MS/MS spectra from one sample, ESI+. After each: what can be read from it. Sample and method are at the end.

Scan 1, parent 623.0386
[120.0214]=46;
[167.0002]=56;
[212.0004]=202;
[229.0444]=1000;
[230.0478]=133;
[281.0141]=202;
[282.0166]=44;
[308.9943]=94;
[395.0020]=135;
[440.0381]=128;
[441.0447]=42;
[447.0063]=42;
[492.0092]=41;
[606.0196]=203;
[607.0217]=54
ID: Reads as inorganic or metal-containing ion. This scan alone may not settle the call. Retention 2.9 min.

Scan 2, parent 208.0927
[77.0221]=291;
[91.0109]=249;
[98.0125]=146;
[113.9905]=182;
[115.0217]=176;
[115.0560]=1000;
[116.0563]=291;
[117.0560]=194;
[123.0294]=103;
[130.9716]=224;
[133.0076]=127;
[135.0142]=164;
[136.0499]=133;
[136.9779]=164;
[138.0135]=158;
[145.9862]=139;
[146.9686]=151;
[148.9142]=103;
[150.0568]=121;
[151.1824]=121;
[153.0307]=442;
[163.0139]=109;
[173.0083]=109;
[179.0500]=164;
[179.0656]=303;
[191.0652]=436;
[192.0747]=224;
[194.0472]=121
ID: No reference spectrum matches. Formula: undetermined. Precursor loses NH3 to 191.0652. Low-mass fragments fit 77.0221 C2H5O3+. Retention 3.1 min.

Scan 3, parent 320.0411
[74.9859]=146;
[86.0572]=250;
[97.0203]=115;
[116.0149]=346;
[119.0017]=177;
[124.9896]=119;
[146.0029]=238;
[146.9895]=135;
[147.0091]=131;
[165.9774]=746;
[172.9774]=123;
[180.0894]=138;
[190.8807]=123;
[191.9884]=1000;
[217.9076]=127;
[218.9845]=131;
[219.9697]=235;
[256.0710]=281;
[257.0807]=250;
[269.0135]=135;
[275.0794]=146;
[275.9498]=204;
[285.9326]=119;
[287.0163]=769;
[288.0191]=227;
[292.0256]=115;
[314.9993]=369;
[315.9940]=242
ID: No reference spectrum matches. Ranked ion formulas (unconfirmed): C12H10ClF3N3O2+ (64% of fragment height). Retention 3.3 min.

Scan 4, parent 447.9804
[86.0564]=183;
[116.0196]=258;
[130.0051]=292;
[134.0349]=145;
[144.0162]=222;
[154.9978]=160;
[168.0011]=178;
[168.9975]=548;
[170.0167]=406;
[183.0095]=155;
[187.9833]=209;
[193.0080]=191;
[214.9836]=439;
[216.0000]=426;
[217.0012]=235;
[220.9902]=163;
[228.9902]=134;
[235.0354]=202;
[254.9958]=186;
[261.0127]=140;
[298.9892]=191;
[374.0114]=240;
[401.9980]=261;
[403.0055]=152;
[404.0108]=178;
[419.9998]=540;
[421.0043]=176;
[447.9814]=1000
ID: Reads as metal adduct ion. Retention 3.4 min.

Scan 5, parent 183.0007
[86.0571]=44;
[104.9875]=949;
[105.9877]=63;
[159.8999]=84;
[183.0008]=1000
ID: Reads as inorganic or metal-containing ion. This scan alone may not settle the call. Retention 3.9 min.

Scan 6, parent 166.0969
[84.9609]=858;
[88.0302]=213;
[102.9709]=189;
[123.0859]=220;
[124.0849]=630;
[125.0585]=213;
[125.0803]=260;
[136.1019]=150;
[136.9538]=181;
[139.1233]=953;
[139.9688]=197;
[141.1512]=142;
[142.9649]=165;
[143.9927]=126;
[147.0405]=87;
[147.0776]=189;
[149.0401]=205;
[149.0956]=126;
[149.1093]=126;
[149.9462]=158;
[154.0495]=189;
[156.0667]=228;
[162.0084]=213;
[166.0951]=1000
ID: Ion formula C8H12N3O+; adduct and structure open. This scan alone may not settle the call. Retention 11.2 min.

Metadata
Acquired on: maXis 4G
This injection: run type: blank
Study: AMG Bloom Attack
Tags: bacteria, cultures, bloom
Repository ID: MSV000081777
